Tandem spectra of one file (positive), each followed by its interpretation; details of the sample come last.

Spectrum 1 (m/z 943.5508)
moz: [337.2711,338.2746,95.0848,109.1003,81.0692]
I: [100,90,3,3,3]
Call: Best ion formula, uncertain: C47H75N8O12+. The call may need more than this one scan. Elutes at 459 s. Collision energy 27.
Assigned peaks: m/z 337.2711 C21H37O3+; m/z 338.2746 C14H36N5O4+

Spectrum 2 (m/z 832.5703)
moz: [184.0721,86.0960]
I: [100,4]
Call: Best ion formula, uncertain: C44H83NO11P+. Class: Glycerophospholipids. Elutes at 450 s. Collision energy 27.
Assigned peaks: m/z 184.0721 C5H15NO4P+

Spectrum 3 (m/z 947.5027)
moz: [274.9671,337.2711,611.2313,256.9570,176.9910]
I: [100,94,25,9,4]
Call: Tentatively CCCCCC=CCC=CCCCCCCCC(=O)OCC(O)COP(=O)(O)OCC(O)COP(=O)(O)OCC(O)COC(=O)CCCCCCCC=CCC=CCCCCC or a related isomer (C45H82O15P2, [M+Na]+). Elutes at 459 s. Collision energy 27.
Ranked candidates for C45H82O15P2 [M+Na]+: CCCCCC=CCC=CCCCCCCCC(=O)OCC(O)COP(=O)(O)OCC(O)COP(=O)(O)OCC(O)COC(=O)CCCCCCCC=CCC=CCCCCC: 0.65; none of these: 0.35
Assigned peaks: m/z 256.9570 C3H8NaO8P2+; m/z 274.9671 C3H10NaO9P2+; m/z 337.2711 C21H37O3+; m/z 611.2313 C24H46NaO12P2+

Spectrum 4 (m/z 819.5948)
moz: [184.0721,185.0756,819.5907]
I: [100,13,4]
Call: Probably PC 36:2;O2, C44H84NO10P, as [M+H]+. The selected precursor is its M+1 isotope peak. Elutes at 459 s. Collision energy 27.

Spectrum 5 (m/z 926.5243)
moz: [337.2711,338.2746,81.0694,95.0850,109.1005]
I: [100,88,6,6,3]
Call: Tentatively DLCL 36:4, CCCCCC=CC=CCCCCCCCCC(=O)OCC(O)COP(=O)(O)OCC(O)COP(=O)(O)OCC(O)COC(=O)CCCCCCCCC=CC=CCCCCC or a related isomer (C45H82O15P2, [M+H]+). Class: Glycerophospholipids. The selected precursor is its M+1 isotope peak. Elutes at 457 s. Collision energy 27.

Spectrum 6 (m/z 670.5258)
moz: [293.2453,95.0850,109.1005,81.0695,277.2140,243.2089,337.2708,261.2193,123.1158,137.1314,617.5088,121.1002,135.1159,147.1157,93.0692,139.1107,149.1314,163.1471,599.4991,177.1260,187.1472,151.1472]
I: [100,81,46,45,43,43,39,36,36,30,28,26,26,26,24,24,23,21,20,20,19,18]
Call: Ion C38H72NO8+, likely [M+NH4]+ of C38H68O8; structure open. Elutes at 451 s. Collision energy 27.
Assigned peaks: m/z 81.0695 C6H9+; m/z 93.0692 C7H9+; m/z 95.0850 C7H11+; m/z 109.1005 C8H13+; m/z 121.1002 C9H13+; m/z 123.1158 C9H15+; m/z 135.1159 C10H15+; m/z 137.1314 C10H17+; m/z 139.1107 C9H15O+; m/z 147.1157 C11H15+; m/z 149.1314 C11H17+; m/z 151.1472 C11H19+; m/z 163.1471 C12H19+; m/z 177.1260 C12H17O+; m/z 187.1472 C14H19+; m/z 243.2089 C18H27+; m/z 261.2193 C18H29O+; m/z 277.2140 C18H29O2+; m/z 293.2453 C19H33O2+; m/z 337.2708 C21H37O3+

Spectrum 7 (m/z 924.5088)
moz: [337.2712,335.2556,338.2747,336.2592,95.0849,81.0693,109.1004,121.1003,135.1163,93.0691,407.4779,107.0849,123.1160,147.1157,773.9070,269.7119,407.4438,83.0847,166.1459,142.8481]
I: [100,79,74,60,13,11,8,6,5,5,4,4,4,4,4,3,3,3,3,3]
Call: Tentatively CCC=CCC=CCC=CCCCCCCCC(=O)OCC(O)COP(=O)(O)OCC(O)COP(=O)(O)OCC(O)COC(=O)CCCCCCCC=CCC=CCCCCC or a related isomer (C45H80O15P2, [M+H]+). Class: Glycerophospholipids. The selected precursor is its M+1 isotope peak. Elutes at 464 s. Collision energy 27.

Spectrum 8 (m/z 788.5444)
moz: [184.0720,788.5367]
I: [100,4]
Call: Probably PS 36:2, C42H78NO10P, as [M+H]+. Elutes at 453 s. Collision energy 27.
Assigned peaks: m/z 184.0720 C5H15NO4P+; m/z 788.5367 C42H79NO10P+ (precursor)

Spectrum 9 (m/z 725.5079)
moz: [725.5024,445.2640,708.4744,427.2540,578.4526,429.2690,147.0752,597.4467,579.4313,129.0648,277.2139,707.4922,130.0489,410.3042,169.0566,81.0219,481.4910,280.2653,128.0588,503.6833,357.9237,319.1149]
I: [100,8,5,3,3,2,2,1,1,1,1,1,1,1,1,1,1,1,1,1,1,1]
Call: Ion C41H70N2NaO7+, likely [M+Na]+ of C41H70N2O7; structure open. Elutes at 451 s. Collision energy 27.
Assigned peaks: m/z 129.0648 C5H9N2O2+; m/z 130.0489 C5H8NO3+; m/z 147.0752 C5H11N2O3+; m/z 169.0566 C5H10N2NaO3+; m/z 277.2139 C18H29O2+; m/z 319.1149 C17H19O6+; m/z 410.3042 C27H40NO2+; m/z 427.2540 C23H36N2NaO4+; m/z 429.2690 C23H38N2NaO4+; m/z 445.2640 C23H38N2NaO5+; m/z 707.4922 C41H68N2NaO6+ (H2O lost); m/z 708.4744 C41H67NNaO7+ (NH3 lost); m/z 725.5024 C41H70N2NaO7+ (precursor)

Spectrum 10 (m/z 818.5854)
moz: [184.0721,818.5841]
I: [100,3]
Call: Tentatively the lipid PC 36:3;O2 (C44H82NO10P, [M+H]+). The selected precursor is its M+2 isotope peak. Elutes at 457 s. Collision energy 27.

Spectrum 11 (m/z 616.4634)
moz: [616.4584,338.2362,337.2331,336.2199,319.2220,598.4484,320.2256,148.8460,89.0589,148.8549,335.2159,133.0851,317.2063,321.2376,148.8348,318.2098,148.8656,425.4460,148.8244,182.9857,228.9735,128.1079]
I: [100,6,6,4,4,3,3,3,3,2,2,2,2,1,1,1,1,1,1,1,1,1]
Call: Precursor loses H2O to 598.4484. Small ions: 133.0851 C6H13O3+, 89.0589 C4H9O2+. No confident formula. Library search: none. Elutes at 458 s. Collision energy 27.

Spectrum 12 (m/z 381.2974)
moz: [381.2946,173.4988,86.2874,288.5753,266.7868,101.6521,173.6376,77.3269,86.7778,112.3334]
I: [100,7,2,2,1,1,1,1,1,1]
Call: Ion formula C21H42NaO4+; adduct and structure open. This ion alone may not settle the call. Elutes at 454 s. Collision energy 27.

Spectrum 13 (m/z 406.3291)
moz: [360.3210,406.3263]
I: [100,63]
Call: Ion formula C23H45NNaO3+; adduct and structure open. A better scan would help confirm this. Elutes at 449 s. Collision energy 27.
Ranked candidates for C23H45NO3 [M+Na]+: Serinolamide A, CCCCCCCCCCCCCC=CCCC(=O)N(C)C(CO)COC: 0.09; 11-(dodecanoylamino)undecanoic acid, CCCCCCCCCCCC(=O)NCCCCCCCCCCC(=O)O: 0.03; none of these: 0.88
Assigned peaks: m/z 360.3210 C22H43NNaO+ (CH2O2 lost); m/z 406.3263 C23H45NNaO3+ (precursor)

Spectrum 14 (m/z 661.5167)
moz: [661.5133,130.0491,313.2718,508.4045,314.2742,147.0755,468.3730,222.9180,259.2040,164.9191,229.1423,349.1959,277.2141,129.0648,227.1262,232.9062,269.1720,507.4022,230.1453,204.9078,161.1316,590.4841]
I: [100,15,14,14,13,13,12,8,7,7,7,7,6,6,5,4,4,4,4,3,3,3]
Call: Best ion formula, uncertain: C39H69N2O6+. A better scan would help confirm this. Elutes at 465 s. Collision energy 27.

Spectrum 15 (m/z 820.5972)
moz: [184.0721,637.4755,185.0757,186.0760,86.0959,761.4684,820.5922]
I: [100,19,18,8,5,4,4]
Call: Tentatively the lipid PC 36:2;O2 (C44H84NO10P, [M+H]+). The selected precursor is its M+2 isotope peak. Elutes at 461 s. Collision energy 27.

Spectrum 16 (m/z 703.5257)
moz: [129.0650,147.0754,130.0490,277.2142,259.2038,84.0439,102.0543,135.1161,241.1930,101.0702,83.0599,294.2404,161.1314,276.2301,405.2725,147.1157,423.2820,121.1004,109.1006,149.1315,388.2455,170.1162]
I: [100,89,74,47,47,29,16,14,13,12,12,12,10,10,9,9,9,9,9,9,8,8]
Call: Ion C41H71N2O7+, likely [M+H]+ of C41H70N2O7; structure open. This ion alone may not settle the call. Elutes at 454 s. Collision energy 27.
Assigned peaks: m/z 83.0599 C4H7N2+; m/z 84.0439 C4H6NO+; m/z 101.0702 C4H9N2O+; m/z 102.0543 C4H8NO2+; m/z 109.1006 C8H13+; m/z 121.1004 C9H13+; m/z 129.0650 C5H9N2O2+; m/z 130.0490 C5H8NO3+; m/z 135.1161 C10H15+; m/z 147.0754 C5H11N2O3+; m/z 147.1157 C11H15+; m/z 149.1315 C11H17+; m/z 161.1314 C12H17+; m/z 170.1162 C9H16NO2+; m/z 241.1930 C18H25+; m/z 259.2038 C18H27O+; m/z 276.2301 C18H30NO+; m/z 277.2142 C18H29O2+; m/z 294.2404 C18H32NO2+; m/z 388.2455 C23H34NO4+; m/z 405.2725 C23H37N2O4+; m/z 423.2820 C23H39N2O5+

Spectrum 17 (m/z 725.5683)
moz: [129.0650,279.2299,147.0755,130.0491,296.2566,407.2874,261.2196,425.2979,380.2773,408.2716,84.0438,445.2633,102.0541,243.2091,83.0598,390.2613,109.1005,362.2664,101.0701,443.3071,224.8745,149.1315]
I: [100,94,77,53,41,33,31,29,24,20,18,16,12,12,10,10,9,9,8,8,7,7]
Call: Small ions: 149.1315 C11H17+, 147.0755 C5H11N2O3+, 130.0491 C5H8NO3+, 129.0650 C5H9N2O2+, 109.1005 C8H13+, 102.0541 C4H8NO2+, 101.0701 C4H9N2O+, 84.0438 C4H6NO+, 83.0598 C4H7N2+. Ranked ion formulas (unconfirmed): C41H77N2O8+ (97% of fragment height). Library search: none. Elutes at 465 s. Collision energy 27.

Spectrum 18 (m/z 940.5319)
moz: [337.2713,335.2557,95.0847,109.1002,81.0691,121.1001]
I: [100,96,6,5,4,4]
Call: Best ion formula, uncertain: C45H84NO15P2+. This ion alone may not settle the call. Elutes at 465 s. Collision energy 27.
Assigned peaks: m/z 81.0691 C6H9+; m/z 95.0847 C7H11+; m/z 109.1002 C8H13+; m/z 335.2557 C21H35O3+; m/z 337.2713 C21H37O3+

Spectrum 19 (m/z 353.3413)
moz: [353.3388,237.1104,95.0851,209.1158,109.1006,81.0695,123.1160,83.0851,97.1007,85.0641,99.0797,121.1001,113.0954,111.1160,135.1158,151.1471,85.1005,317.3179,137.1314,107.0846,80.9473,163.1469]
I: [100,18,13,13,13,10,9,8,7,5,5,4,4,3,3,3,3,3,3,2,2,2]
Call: Ion C23H45O2+, likely [M+H]+ of C23H44O2; structure open. Elutes at 464 s. Collision energy 27.
Ranked candidates for C23H44O2 [M+H]+: tricosane-2,21-dione, CCC(=O)CCCCCCCCCCCCCCCCCCC(C)=O: 0.11; none of these: 0.89
Assigned peaks: m/z 81.0695 C6H9+; m/z 83.0851 C6H11+; m/z 85.0641 C5H9O+; m/z 85.1005 C6H13+; m/z 95.0851 C7H11+; m/z 97.1007 C7H13+; m/z 99.0797 C6H11O+; m/z 107.0846 C8H11+; m/z 109.1006 C8H13+; m/z 111.1160 C8H15+; m/z 113.0954 C7H13O+; m/z 121.1001 C9H13+; m/z 123.1160 C9H15+; m/z 135.1158 C10H15+; m/z 137.1314 C10H17+; m/z 151.1471 C11H19+; m/z 163.1469 C12H19+; m/z 317.3179 C23H41+ (2 H2O lost); m/z 353.3388 C23H45O2+ (precursor)

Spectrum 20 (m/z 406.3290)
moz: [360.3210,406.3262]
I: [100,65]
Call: Ion formula C23H45NNaO3+; adduct and structure open. A better scan would help confirm this. Elutes at 458 s. Collision energy 27.
Ranked candidates for C23H45NO3 [M+Na]+: Serinolamide A, CCCCCCCCCCCCCC=CCCC(=O)N(C)C(CO)COC: 0.09; 11-(dodecanoylamino)undecanoic acid, CCCCCCCCCCCC(=O)NCCCCCCCCCCC(=O)O: 0.03; none of these: 0.88
Assigned peaks: m/z 360.3210 C22H43NNaO+ (CH2O2 lost); m/z 406.3262 C23H45NNaO3+ (precursor)

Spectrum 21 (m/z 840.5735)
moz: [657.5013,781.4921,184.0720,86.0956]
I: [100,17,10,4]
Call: Tentatively the lipid PC 36:2;O2 (C44H84NO10P, [M+Na]+). This ion alone may not settle the call. Elutes at 460 s. Collision energy 27.
Assigned peaks: m/z 781.4921 C41H75NaO10P+ (C3H9N lost)

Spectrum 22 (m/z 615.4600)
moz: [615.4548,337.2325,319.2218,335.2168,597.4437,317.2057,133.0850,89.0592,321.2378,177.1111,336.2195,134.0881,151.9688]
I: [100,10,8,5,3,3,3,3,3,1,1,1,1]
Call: Best ion formula, uncertain: C36H64NaO6+. Elutes at 457 s. Collision energy 27.
Assigned peaks: m/z 317.2057 C18H30NaO3+; m/z 319.2218 C18H32NaO3+; m/z 321.2378 C18H34NaO3+; m/z 335.2168 C18H32NaO4+; m/z 337.2325 C18H34NaO4+; m/z 597.4437 C36H62NaO5+ (H2O lost); m/z 615.4548 C36H64NaO6+ (precursor)

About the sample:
Species: Helicoverpa armigera
MS platform: Thermo Fusion Tribrid Orbitrap
Run details: material: whole larvae; treatment: artificial diet (control); time: early response (0.5-6 h); medium: artificial diet; method: positive mode; chromatography: Reversed phase; ACQUITY UPLC HSS T3 (100 x 2.1mm,1.8um)
Title: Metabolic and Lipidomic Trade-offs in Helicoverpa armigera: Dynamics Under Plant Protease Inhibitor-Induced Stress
